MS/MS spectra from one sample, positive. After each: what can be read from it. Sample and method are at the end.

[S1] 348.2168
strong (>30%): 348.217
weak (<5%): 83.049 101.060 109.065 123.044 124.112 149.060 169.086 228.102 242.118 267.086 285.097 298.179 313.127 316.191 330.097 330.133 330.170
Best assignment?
Best ion formula, uncertain: C20H30NO4+. tR 6.1 min.
Fragment ions: 83.049 C5H7O+ | 101.060 C5H9O2+ | 109.065 C7H9O+ | 123.044 C7H7O2+ | 124.112 C8H14N+ | 149.060 C9H9O2+ | 169.086 C9H13O3+ | 298.179 C19H24NO2+ (loss of CH6O2) | 316.191 C19H26NO3+ (loss of CH4O) | 348.217 precursor

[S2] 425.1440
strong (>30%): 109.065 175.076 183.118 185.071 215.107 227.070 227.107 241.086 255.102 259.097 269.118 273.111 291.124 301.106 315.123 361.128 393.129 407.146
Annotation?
Best ion formula, uncertain: C20H25O10+. tR 6.1 min.
Fragment ions: 109.065 C7H9O+ | 175.076 C11H11O2+ | 183.118 C14H15+ | 215.107 C14H15O2+ | 227.070 C14H11O3+ | 227.107 C15H15O2+ | 241.086 C15H13O3+ | 255.102 C16H15O3+ | 259.097 C15H15O4+ | 269.118 C17H17O3+ | 273.111 C16H17O4+ | 301.106 C17H17O5+ | 315.123 C18H19O5+ | 361.128 C19H21O7+ (loss of CH2O2 + H2O)

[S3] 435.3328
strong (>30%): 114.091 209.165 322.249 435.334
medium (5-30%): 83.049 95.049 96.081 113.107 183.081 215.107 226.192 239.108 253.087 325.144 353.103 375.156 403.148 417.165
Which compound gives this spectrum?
Ion C24H43N4O3+, likely [M+H]+ of C24H42N4O3; structure open. tR 6.2 min.
Fragment ions: 83.049 C5H7O+ | 95.049 C6H7O+ | 96.081 C6H10N+ | 113.107 C6H13N2+ | 114.091 C6H12NO+ | 183.081 C13H11O+ | 209.165 C12H21N2O+ | 215.107 C14H15O2+ | 226.192 C12H24N3O+ | 322.249 C18H32N3O2+ | 435.334 precursor

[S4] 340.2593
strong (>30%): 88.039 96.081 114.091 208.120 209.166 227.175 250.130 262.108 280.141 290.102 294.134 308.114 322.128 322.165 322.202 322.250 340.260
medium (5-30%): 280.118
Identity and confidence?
Best ion formula, uncertain: C18H34N3O3+. The call may need more than this one scan. tR 6.2 min.

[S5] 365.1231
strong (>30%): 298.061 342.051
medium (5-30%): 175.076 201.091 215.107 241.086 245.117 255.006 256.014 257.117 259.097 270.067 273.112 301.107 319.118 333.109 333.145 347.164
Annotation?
Best ion formula, uncertain: C18H21O8+. This ion alone may not settle the call. tR 6.2 min.

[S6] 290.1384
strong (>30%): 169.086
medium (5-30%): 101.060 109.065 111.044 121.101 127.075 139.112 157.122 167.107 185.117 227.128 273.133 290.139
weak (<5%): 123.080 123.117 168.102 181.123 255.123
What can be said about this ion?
Best ion formula, uncertain: C16H20NO4+. tR 6.2 min.
Fragment ions: 101.060 C5H9O2+ | 109.065 C7H9O+ | 111.044 C6H7O2+ | 121.101 C9H13+ | 123.080 C8H11O+ | 127.075 C7H11O2+ | 139.112 C9H15O+ | 167.107 C10H15O2+ | 169.086 C9H13O3+ | 185.117 C10H17O3+ | 290.139 precursor

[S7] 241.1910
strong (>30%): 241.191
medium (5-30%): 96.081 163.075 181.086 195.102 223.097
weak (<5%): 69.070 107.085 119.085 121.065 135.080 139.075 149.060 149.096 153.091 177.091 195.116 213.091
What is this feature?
Best ion formula, uncertain: C13H25N2O2+. tR 6.3 min.

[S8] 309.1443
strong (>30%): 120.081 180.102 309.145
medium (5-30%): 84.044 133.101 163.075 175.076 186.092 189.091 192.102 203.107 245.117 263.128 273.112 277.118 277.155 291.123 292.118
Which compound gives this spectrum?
Best ion formula, uncertain: C15H21N2O5+. This scan alone may not settle the call. tR 6.4 min.
Fragment ions: 84.044 C4H6NO+ | 120.081 C8H10N+ | 133.101 C10H13+ | 163.075 C10H11O2+ | 175.076 C11H11O2+ | 180.102 C10H14NO2+ | 186.092 C12H12NO+ | 189.091 C12H13O2+ | 192.102 C11H14NO2+ | 203.107 C13H15O2+ | 277.118 C14H17N2O4+ (loss of CH4O) | 292.118 C15H18NO5+ (loss of NH3) | 309.145 precursor
Chance of each structure for C15H20N2O5 [M+H]+: COC(=O)CC(N)C(=O)NC(Cc1ccccc1)C(=O)OC 0.15 | none of these 0.85

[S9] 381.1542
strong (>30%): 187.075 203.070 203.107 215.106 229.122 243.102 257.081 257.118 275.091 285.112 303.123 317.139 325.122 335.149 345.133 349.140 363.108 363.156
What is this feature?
Ion C19H25O8+, likely [M+H]+ of C19H24O8; structure open. tR 6.4 min.
Fragment ions: 187.075 C12H11O2+ | 203.070 C12H11O3+ | 203.107 C13H15O2+ | 215.106 C14H15O2+ | 229.122 C15H17O2+ | 243.102 C15H15O3+ | 257.118 C16H17O3+ | 275.091 C15H15O5+ | 285.112 C17H17O4+ (loss of C2H8O4) | 303.123 C17H19O5+ (loss of C2H6O3) | 317.139 C18H21O5+ (loss of CH2O2 + H2O) | 335.149 C18H23O6+ (loss of CH2O2) | 345.133 C19H21O6+ (loss of 2 H2O)

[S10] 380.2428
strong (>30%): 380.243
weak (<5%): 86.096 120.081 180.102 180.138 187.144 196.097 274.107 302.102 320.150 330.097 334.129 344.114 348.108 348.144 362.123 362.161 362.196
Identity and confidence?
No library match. No confident formula. By mass alone: 120.081 C8H10N+, 86.096 C5H12N+. Possible markers: 120.081 (phenylalanine immonium), 86.096 (leucine or isoleucine immonium). tR 6.4 min.

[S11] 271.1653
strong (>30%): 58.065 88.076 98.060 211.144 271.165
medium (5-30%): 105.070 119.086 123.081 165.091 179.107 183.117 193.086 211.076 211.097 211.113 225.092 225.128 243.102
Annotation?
Best ion formula, uncertain: C13H23N2O4+. This ion alone may not settle the call. tR 6.5 min.
Fragment ions: 58.065 C3H8N+ | 88.076 C4H10NO+ | 98.060 C5H8NO+ | 105.070 C8H9+ | 119.086 C9H11+ | 123.081 C8H11O+ | 165.091 C10H13O2+ | 179.107 C11H15O2+ (loss of C2H8N2O2) | 193.086 C11H13O3+ (loss of C2H10N2O) | 211.097 C11H15O4+ (loss of C2H8N2) | 211.144 C11H19N2O2+ (loss of C2H4O2) | 271.165 precursor

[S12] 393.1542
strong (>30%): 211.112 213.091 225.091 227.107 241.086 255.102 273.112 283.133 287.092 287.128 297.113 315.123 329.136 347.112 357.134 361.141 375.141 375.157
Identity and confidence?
Best ion formula, uncertain: C20H25O8+. tR 6.6 min.
Fragment ions: 211.112 C15H15O+ | 213.091 C14H13O2+ | 225.091 C15H13O2+ | 227.107 C15H15O2+ | 241.086 C15H13O3+ | 255.102 C16H15O3+ | 273.112 C16H17O4+ | 283.133 C18H19O3+ | 287.092 C16H15O5+ | 287.128 C17H19O4+ | 297.113 C18H17O4+ (loss of C2H8O4) | 315.123 C18H19O5+ (loss of C2H6O3) | 347.112 C18H19O7+ (loss of C2H6O) | 357.134 C20H21O6+ (loss of 2 H2O)

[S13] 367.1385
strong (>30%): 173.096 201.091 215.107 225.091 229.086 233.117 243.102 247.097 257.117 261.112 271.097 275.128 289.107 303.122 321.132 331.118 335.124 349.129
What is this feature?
Ion C18H23O8+, likely [M+H]+ of C18H22O8; structure open. tR 6.6 min.
Fragment ions: 173.096 C12H13O+ | 201.091 C13H13O2+ | 215.107 C14H15O2+ | 225.091 C15H13O2+ | 229.086 C14H13O3+ | 233.117 C14H17O3+ | 243.102 C15H15O3+ | 247.097 C14H15O4+ | 257.117 C16H17O3+ | 261.112 C15H17O4+ | 271.097 C16H15O4+ (loss of C2H8O4) | 275.128 C16H19O4+ (loss of C2H4O4) | 289.107 C16H17O5+ (loss of C2H6O3) | 303.122 C17H19O5+ (loss of CH2O2 + H2O) | 331.118 C18H19O6+ (loss of 2 H2O) | 349.129 C18H21O7+ (loss of H2O)

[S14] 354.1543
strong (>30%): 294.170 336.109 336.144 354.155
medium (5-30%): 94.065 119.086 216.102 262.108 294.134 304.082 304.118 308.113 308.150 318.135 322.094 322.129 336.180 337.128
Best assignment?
Ion C17H24NO7+, likely [M+H]+ of C17H23NO7; structure open. tR 6.6 min.
Fragment ions: 94.065 C6H8N+ | 119.086 C9H11+ | 216.102 C13H14NO2+ | 262.108 C14H16NO4+ (loss of C3H8O3) | 294.134 C15H20NO5+ (loss of C2H4O2) | 304.118 C16H18NO5+ (loss of CH6O2) | 308.113 C15H18NO6+ (loss of C2H6O) | 308.150 C16H22NO5+ (loss of CH2O2) | 318.135 C17H20NO5+ (loss of 2 H2O) | 322.129 C16H20NO6+ (loss of CH4O) | 336.144 C17H22NO6+ (loss of H2O) | 337.128 C17H21O7+ (loss of NH3) | 354.155 precursor

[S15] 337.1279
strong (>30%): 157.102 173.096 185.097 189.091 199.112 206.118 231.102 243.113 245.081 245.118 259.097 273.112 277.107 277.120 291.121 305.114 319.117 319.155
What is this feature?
Ion C17H21O7+, likely [M+H]+ of C17H20O7; structure open. tR 6.7 min.
Fragment ions: 157.102 C12H13+ | 173.096 C12H13O+ | 185.097 C13H13O+ | 189.091 C12H13O2+ | 199.112 C14H15O+ | 231.102 C14H15O3+ | 245.081 C14H13O4+ (loss of C3H8O3) | 245.118 C15H17O3+ (loss of C2H4O4) | 259.097 C15H15O4+ (loss of C2H6O3) | 273.112 C16H17O4+ (loss of CH2O2 + H2O) | 277.107 C15H17O5+ (loss of C2H4O2) | 319.117 C17H19O6+ (loss of H2O)

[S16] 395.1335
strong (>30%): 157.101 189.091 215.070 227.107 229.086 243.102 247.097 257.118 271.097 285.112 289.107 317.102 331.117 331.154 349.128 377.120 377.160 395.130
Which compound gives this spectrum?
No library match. No confident formula. Mass differences fit CH2O2 to 349.128, CH2O2 + H2O to 331.117, C6H12O6 to 215.070. By mass alone: 157.101 C12H13+. tR 6.7 min.

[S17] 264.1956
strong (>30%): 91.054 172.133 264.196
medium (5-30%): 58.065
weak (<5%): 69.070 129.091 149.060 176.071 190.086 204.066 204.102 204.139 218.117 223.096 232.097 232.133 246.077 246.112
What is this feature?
Ion C16H26NO2+, likely [M]+ of C16H26NO2; structure open. tR 6.8 min.
Fragment ions: 58.065 C3H8N+ | 69.070 C5H9+ | 91.054 C7H7+ | 129.091 C7H13O2+ | 149.060 C9H9O2+ | 172.133 C9H18NO2+ (loss of C7H8) | 204.139 C13H18NO+ (loss of C3H8O) | 264.196 precursor
Chance of each structure: COC(=O)CCCCC[N+](C)(C)Cc1ccccc1 as [M]+ (in silico) 0.21 | methyl 6-[benzyl(ethyl)amino]hexanoate, CCN(CCCCCC(=O)OC)Cc1ccccc1 as [M+H]+ 0.09 | none of these 0.70

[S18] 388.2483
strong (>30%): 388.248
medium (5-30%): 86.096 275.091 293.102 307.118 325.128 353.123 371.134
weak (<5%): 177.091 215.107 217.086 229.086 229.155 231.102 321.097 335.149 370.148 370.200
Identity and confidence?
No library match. No confident formula. By mass alone: 86.096 C5H12N+. Possible markers: 86.096 (leucine or isoleucine immonium). tR 7.0 min.

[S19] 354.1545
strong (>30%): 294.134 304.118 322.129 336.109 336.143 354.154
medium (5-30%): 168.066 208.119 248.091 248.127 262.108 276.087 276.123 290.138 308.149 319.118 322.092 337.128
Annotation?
Ion C17H24NO7+, likely [M+H]+ of C17H23NO7; structure open. tR 7.0 min.
Fragment ions: 168.066 C8H10NO3+ | 248.091 C13H14NO4+ | 248.127 C14H18NO3+ | 262.108 C14H16NO4+ (loss of C3H8O3) | 276.087 C14H14NO5+ (loss of C3H10O2) | 276.123 C15H18NO4+ (loss of C2H6O3) | 290.138 C16H20NO4+ (loss of CH2O2 + H2O) | 294.134 C15H20NO5+ (loss of C2H4O2) | 304.118 C16H18NO5+ (loss of CH6O2) | 308.149 C16H22NO5+ (loss of CH2O2) | 319.118 C17H19O6+ (loss of H2O + NH3) | 322.129 C16H20NO6+ (loss of CH4O) | 336.143 C17H22NO6+ (loss of H2O) | 337.128 C17H21O7+ (loss of NH3) | 354.154 precursor

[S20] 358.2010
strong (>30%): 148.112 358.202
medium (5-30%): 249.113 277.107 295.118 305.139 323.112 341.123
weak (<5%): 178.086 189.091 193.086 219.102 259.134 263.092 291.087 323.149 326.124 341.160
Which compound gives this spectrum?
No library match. Tentative formulas, best first: C21H28NO4+ (43% of fragment height). By mass alone: 148.112 C10H14N+. tR 7.1 min.

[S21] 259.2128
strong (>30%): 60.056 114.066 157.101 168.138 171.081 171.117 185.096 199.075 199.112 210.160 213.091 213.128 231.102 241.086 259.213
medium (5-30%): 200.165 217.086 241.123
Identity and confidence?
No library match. No confident formula. By mass alone: 168.138 C10H18NO+, 114.066 C4H8N3O+. tR 7.1 min.

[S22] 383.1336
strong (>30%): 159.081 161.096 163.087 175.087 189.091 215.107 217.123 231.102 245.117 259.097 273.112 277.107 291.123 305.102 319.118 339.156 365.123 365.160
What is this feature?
Ion formula C18H23O9+; adduct and structure open. tR 7.2 min.
Fragment ions: 159.081 C11H11O+ | 161.096 C11H13O+ | 189.091 C12H13O2+ | 215.107 C14H15O2+ | 217.123 C14H17O2+ | 231.102 C14H15O3+ | 245.117 C15H17O3+ | 259.097 C15H15O4+ | 273.112 C16H17O4+ | 277.107 C15H17O5+ | 291.123 C16H19O5+ (loss of C2H4O4) | 305.102 C16H17O6+ (loss of C2H6O3) | 319.118 C17H19O6+ (loss of CH2O2 + H2O) | 365.123 C18H21O8+ (loss of H2O)

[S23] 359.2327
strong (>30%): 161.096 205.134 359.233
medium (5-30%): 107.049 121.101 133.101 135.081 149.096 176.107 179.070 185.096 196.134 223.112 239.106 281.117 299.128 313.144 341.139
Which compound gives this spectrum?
Ion C21H31N2O3+, likely [M+H]+ of C21H30N2O3; structure open. This scan alone may not settle the call. tR 7.3 min.
Fragment ions: 107.049 C7H7O+ | 121.101 C9H13+ | 133.101 C10H13+ | 135.081 C9H11O+ | 149.096 C10H13O+ | 161.096 C11H13O+ | 176.107 C11H14NO+ | 179.070 C10H11O3+ | 185.096 C13H13O+ | 196.134 C11H18NO2+ | 205.134 C12H17N2O+ | 359.233 precursor

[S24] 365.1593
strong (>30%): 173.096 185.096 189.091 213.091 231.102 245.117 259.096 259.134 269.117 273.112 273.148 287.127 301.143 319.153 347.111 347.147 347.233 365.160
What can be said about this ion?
Ion C19H25O7+, likely [M+H]+ of C19H24O7; structure open. tR 7.4 min.
Fragment ions: 173.096 C12H13O+ | 185.096 C13H13O+ | 189.091 C12H13O2+ | 213.091 C14H13O2+ | 231.102 C14H15O3+ | 245.117 C15H17O3+ | 259.096 C15H15O4+ | 259.134 C16H19O3+ | 269.117 C17H17O3+ (loss of C2H8O4) | 273.112 C16H17O4+ (loss of C3H8O3) | 273.148 C17H21O3+ (loss of C2H4O4) | 287.127 C17H19O4+ (loss of C2H6O3) | 301.143 C18H21O4+ (loss of CH2O2 + H2O) | 319.153 C18H23O5+ (loss of CH2O2) | 365.160 precursor

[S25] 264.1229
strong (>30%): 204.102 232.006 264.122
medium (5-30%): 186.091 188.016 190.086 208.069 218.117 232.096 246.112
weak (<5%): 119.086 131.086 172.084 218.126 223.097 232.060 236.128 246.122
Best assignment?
Ion C14H18NO4+, likely [M+H]+ of C14H17NO4; structure open. tR 7.6 min.
Fragment ions: 131.086 C10H11+ | 186.091 C12H12NO+ (loss of C2H6O3) | 190.086 C11H12NO2+ (loss of C3H6O2) | 204.102 C12H14NO2+ (loss of C2H4O2) | 218.117 C13H16NO2+ (loss of CH2O2) | 223.097 C12H15O4+ (loss of C2H3N) | 232.096 C13H14NO3+ (loss of CH4O) | 236.128 C13H18NO3+ (loss of CO) | 246.112 C14H16NO3+ (loss of H2O) | 264.122 precursor

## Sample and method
Listed for the study as a whole: Synechococcus, environmental samples
Acquired on: Q Exactive
Preparation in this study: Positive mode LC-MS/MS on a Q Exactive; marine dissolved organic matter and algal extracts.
Method: positive mode MS/MS, Q Exactive
Dataset: DOM Interlab-LCMS 2021 - lab22
Accession: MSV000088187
